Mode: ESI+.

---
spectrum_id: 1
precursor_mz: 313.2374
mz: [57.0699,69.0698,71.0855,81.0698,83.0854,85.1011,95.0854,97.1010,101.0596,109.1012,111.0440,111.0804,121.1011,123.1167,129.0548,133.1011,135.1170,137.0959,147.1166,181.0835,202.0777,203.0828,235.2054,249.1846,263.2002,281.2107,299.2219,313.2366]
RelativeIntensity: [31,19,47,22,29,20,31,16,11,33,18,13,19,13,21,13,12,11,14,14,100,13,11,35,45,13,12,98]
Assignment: Likely formula C18H32O4 ([M+H]+, ion C18H33O4+). Confidence 0.85. Retention 603 s.
Assigned peaks: 57.0699 C4H9+; 69.0698 C5H9+; 71.0855 C5H11+; 81.0698 C6H9+; 83.0854 C6H11+; 85.1011 C6H13+; 95.0854 C7H11+; 97.1010 C7H13+; 101.0596 C5H9O2+; 109.1012 C8H13+; 111.0440 C6H7O2+; 111.0804 C7H11O+; 121.1011 C9H13+; 123.1167 C9H15+; 129.0548 C6H9O3+; 133.1011 C10H13+; 135.1170 C10H15+; 137.0959 C9H13O+; 147.1166 C11H15+; 235.2054 C16H27O+ (C2H6O3 lost); 249.1846 C16H25O2+ (C2H8O2 lost); 263.2002 C17H27O2+ (CH6O2 lost); 281.2107 C17H29O3+ (CH4O lost); 299.2219 C17H31O4+ (CH2 lost); 313.2366 C18H33O4+ precursor

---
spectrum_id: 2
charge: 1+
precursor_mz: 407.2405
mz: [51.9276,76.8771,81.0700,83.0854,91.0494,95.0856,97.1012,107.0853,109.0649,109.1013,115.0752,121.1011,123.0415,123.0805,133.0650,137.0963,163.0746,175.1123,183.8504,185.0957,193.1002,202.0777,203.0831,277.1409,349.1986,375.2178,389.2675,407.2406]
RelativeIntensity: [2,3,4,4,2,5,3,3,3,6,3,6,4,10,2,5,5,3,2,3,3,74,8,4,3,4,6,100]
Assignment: Low-mass fragments fit 137.0963 C9H13O+, 121.1011 C9H13+, 109.1013 C8H13+, 95.0856 C7H11+, 83.0854 C6H11+, 81.0700 C6H9+. Formula candidates: C21H36NaO6+ 0.08. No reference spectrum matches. Retention 604 s.

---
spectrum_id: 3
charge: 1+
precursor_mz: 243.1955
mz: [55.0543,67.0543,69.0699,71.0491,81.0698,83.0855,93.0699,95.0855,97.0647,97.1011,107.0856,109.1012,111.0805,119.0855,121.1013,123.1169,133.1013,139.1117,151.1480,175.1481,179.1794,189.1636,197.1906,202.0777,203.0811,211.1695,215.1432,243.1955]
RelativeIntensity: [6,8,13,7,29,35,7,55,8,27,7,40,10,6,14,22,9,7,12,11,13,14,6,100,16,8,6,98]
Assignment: Likely formula C14H26O3 ([M+H]+, ion C14H27O3+). Confidence 0.84. Retention 605 s.
Assigned peaks: 55.0543 C4H7+; 67.0543 C5H7+; 69.0699 C5H9+; 71.0491 C4H7O+; 81.0698 C6H9+; 83.0855 C6H11+; 93.0699 C7H9+; 95.0855 C7H11+; 97.0647 C6H9O+; 97.1011 C7H13+; 107.0856 C8H11+; 109.1012 C8H13+; 111.0805 C7H11O+; 119.0855 C9H11+; 121.1013 C9H13+; 123.1169 C9H15+; 133.1013 C10H13+; 139.1117 C9H15O+; 151.1480 C11H19+ (C3H8O3 lost); 175.1481 C13H19+ (CH8O3 lost); 179.1794 C13H23+ (CH2O2 + H2O lost); 189.1636 C14H21+ (3 H2O lost); 197.1906 C13H25O+ (CH2O2 lost); 211.1695 C13H23O2+ (CH4O lost); 243.1955 C14H27O3+ precursor

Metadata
Listed for the study as a whole: Synechococcus, environmental samples
MS platform: Orbitrap Exploris 480
Study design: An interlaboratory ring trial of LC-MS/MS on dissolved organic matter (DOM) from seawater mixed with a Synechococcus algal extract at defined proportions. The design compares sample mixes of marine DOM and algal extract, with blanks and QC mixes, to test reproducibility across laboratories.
This injection: method: Pos mode, MS2, Orbitrap Exploris 480, C18; material: marine DOM extract only
Study: DOM Interlab Ring Trial LCMS - Lab 26
Repository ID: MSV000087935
